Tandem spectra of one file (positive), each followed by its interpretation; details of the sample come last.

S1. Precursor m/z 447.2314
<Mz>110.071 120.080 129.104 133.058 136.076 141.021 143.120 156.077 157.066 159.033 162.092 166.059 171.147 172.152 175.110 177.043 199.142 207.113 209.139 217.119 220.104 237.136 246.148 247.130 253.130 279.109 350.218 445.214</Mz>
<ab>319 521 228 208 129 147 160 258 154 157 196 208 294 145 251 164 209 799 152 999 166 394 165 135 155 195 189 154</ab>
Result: Low-mass fragments fit 136.076 C8H10NO+, 120.080 C8H10N+. Often a marker: 120.080 (phenylalanine immonium); isomers are possible. No formula scored well. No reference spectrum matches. RT 174 s.

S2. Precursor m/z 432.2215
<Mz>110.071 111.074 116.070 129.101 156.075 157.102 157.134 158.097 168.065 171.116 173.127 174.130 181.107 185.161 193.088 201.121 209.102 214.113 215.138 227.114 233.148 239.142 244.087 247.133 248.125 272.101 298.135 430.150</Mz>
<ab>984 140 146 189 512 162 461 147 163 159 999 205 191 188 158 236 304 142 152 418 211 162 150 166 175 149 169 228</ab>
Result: Low-mass fragments fit 171.116 C13H15+, 158.097 C11H12N+, 157.134 C8H17N2O+, 157.102 C12H13+, 116.070 C5H10NO2+. No formula scored well. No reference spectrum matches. RT 126 s.

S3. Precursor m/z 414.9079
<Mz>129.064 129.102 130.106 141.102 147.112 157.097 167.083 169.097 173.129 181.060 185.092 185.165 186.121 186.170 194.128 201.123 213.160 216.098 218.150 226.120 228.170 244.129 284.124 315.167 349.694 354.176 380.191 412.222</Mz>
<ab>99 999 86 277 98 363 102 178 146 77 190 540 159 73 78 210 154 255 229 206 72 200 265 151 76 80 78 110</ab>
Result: No formula scored well. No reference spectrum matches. RT 165 s.

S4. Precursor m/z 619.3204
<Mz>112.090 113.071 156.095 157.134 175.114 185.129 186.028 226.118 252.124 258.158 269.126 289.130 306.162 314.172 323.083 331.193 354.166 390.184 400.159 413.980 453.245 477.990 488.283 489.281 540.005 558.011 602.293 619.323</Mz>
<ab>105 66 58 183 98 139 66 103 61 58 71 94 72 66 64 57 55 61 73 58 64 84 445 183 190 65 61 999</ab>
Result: Losses from the precursor: NH3 to 602.293. Low-mass fragments fit 113.071 C5H9N2O+. No formula scored well. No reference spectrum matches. RT 115 s.

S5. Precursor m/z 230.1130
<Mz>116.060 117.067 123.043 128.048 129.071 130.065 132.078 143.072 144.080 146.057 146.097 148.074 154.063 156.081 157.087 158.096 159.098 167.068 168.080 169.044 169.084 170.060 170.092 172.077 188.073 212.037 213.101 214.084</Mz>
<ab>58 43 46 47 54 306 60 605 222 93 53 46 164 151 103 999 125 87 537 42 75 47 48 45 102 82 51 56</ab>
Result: No formula scored well. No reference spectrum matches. RT 131 s.

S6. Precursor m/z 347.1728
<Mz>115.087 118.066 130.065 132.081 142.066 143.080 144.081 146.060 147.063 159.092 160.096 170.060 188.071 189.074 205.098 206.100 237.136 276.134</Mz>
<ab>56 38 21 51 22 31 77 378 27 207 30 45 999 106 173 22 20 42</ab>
<label>"C5H11N2O+" "" "" "C9H10N+" "" "" "C10H10N+" "C9H8NO+" "" "C10H11N2+" "" "C11H8NO+" "C11H10NO2+" "" "C11H13N2O2+" "" "" "C14H18N3O3+ loss of C3H5NO"</label>
Result: [M+H]+ of C17H22N4O4; probably CC(N)C(=O)NC(C)C(=O)NC(Cc1c[nH]c2ccccc12)C(=O)O or a near isomer. Confidence 0.74. RT 172 s.
Ranked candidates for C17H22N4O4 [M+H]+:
CC(N)C(=O)NC(C)C(=O)NC(Cc1c[nH]c2ccccc12)C(=O)O, p=74%
something else, p=26%

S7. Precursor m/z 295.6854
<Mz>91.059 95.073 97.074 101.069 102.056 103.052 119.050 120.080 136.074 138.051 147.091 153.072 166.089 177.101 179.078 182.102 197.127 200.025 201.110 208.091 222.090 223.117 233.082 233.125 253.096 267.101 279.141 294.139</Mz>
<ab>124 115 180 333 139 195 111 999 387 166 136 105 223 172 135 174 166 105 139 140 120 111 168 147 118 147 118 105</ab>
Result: No formula scored well. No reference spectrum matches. RT 97 s.

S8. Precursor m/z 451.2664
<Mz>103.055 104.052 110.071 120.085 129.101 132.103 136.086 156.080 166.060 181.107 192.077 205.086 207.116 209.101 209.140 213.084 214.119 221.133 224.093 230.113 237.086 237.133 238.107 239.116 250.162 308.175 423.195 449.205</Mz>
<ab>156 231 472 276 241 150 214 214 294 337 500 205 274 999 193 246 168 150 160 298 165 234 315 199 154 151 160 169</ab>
<label>"C8H7+" "" "C5H8N3+" "" "C6H13N2O+" "" "C7H10N3+" "C11H10N+" "C7H8N3O2+" "" "C9H10N3O2+" "C12H13O3+" "C16H15+" "" "C10H17N4O+" "" "C9H16N3O3+" "C17H17+" "" "C9H16N3O4+" "" "C11H17N4O2+" "" "C15H15N2O+" "" "C19H22N3O+" "" ""</label>
Result: Ion formula probably C21H35N6O5+. The call may need more than this one scan. Confidence 0.67. RT 107 s.

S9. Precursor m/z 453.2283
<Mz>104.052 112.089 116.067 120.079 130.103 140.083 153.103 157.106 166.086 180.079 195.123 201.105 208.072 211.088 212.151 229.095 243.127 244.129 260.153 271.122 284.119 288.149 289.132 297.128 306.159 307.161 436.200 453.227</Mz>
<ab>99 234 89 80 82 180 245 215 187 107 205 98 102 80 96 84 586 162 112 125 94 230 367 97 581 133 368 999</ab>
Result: Losses from the precursor: NH3 to 436.200. Low-mass fragments fit 153.103 C8H13N2O+. Ranked ion formulas (unconfirmed): C23H34N4NaO2S+ (100% of fragment height); C20H33N6O4S+ (95% of fragment height). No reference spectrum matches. RT 153 s.

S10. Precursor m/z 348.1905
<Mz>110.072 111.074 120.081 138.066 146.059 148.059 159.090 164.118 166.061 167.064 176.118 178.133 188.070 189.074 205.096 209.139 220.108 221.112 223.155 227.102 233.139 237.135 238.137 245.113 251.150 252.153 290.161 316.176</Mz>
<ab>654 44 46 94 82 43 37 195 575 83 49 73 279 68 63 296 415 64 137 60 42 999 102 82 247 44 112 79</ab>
<label>"C5H8N3+" "" "C8H10N+" "C6H8N3O+" "C9H8NO+" "C5H10NO4+" "" "C9H14N3+" "C7H8N3O2+" "" "C10H14N3+" "C10H16N3+" "C11H10NO2+" "" "C11H13N2O2+" "" "C11H14N3O2+" "" "" "C10H15N2O4+" "" "" "" "" "" "" "" ""</label>
Result: Ion formula probably C18H26N3O4+. This ion alone may not settle the call. Confidence 0.65. RT 164 s.

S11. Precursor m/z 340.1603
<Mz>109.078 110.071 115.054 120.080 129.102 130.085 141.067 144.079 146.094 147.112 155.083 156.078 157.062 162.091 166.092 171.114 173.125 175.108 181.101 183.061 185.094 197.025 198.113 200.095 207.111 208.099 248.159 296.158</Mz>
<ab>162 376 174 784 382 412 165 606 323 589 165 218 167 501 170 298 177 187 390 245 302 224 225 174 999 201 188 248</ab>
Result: Low-mass fragments fit 147.112 C6H15N2O2+, 120.080 C8H10N+, 115.054 C9H7+. Often a marker: 120.080 (phenylalanine immonium); isomers are possible. No formula scored well. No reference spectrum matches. RT 127 s.

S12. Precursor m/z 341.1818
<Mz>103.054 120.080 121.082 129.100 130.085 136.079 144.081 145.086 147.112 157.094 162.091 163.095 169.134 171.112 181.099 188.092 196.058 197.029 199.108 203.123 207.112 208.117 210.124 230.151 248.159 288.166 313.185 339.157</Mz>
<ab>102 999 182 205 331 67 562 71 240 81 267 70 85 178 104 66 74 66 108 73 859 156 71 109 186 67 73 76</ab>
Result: Low-mass fragments fit 169.134 C9H17N2O+, 147.112 C6H15N2O2+, 144.081 C10H10N+, 120.080 C8H10N+, 103.054 C8H7+. Often a marker: 120.080 (phenylalanine immonium); isomers are possible. Ranked ion formulas (unconfirmed): C15H25N4O5+ (81% of fragment height). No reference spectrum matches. RT 113 s.

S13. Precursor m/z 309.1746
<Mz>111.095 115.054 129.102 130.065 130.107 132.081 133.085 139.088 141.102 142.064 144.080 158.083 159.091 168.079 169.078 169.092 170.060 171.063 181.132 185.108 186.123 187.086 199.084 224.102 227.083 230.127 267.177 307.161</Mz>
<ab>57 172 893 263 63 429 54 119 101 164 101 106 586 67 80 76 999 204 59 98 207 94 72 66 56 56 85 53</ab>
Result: Low-mass fragments fit 144.080 C10H10N+, 132.081 C9H10N+, 130.065 C9H8N+, 115.054 C9H7+. Often a marker: 130.065 (indole methylene); isomers are possible. No formula scored well. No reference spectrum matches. RT 163 s.

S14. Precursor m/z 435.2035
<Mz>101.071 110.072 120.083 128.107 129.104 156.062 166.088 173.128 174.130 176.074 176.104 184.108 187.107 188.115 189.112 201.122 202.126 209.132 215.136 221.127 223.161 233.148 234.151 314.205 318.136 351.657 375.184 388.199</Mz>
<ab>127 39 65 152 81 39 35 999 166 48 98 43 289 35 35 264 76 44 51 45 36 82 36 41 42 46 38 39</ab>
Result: Low-mass fragments fit 128.107 C7H14NO+, 101.071 C4H9N2O+. No formula scored well. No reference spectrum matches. RT 108 s.

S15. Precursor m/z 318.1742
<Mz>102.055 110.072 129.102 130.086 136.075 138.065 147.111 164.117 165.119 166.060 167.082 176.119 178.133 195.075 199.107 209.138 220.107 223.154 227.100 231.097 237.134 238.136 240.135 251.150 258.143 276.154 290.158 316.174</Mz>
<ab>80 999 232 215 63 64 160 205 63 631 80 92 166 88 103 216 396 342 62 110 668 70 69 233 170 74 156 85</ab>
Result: Low-mass fragments fit 147.111 C6H15N2O2+, 102.055 C4H8NO2+. No formula scored well. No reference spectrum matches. RT 111 s.

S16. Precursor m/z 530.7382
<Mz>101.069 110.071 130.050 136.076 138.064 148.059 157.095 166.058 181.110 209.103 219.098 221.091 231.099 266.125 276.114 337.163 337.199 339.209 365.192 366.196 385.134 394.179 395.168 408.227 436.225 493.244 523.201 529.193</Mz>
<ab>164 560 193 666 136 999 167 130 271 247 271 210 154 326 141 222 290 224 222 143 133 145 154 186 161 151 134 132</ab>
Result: Low-mass fragments fit 130.050 C5H8NO3+, 101.069 C4H9N2O+. No formula scored well. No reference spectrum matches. RT 121 s.

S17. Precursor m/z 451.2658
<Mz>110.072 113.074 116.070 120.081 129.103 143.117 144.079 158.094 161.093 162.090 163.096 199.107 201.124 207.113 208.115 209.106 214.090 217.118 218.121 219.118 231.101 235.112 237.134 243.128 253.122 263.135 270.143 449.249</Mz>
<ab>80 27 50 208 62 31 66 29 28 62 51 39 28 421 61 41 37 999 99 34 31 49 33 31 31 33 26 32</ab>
<label>"" "" "C5H10NO2+" "C8H10N+" "C6H13N2O+" "" "" "" "" "C10H12NO+" "" "" "" "C11H15N2O2+" "" "C14H13N2+" "" "" "" "" "" "" "" "" "" "" "" ""</label>
Result: Ion formula probably C21H35N6O5+. The call may need more than this one scan. Confidence 0.53. RT 163 s.

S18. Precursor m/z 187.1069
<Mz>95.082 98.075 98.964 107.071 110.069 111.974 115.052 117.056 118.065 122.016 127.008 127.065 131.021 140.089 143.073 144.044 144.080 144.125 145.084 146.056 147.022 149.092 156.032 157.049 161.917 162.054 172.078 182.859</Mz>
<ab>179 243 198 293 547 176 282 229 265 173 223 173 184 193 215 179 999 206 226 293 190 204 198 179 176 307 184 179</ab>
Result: No formula scored well. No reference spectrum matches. RT 100 s.

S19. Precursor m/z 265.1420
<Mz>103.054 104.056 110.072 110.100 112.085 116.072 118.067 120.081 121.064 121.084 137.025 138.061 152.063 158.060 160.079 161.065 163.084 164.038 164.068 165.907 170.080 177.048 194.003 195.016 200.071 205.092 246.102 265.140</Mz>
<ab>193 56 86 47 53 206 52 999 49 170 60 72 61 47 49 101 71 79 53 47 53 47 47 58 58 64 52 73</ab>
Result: Low-mass fragments fit 120.081 C8H10N+, 103.054 C8H7+. Often a marker: 120.081 (phenylalanine immonium); isomers are possible. No formula scored well. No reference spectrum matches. RT 135 s.

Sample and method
Listed for the study as a whole: Homo sapiens, Rattus norvegicus
Mass spectrometer: maXis
Preparation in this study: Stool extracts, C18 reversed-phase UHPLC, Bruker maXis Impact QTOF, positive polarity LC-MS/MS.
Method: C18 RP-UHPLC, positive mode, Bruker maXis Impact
Material: stool
Data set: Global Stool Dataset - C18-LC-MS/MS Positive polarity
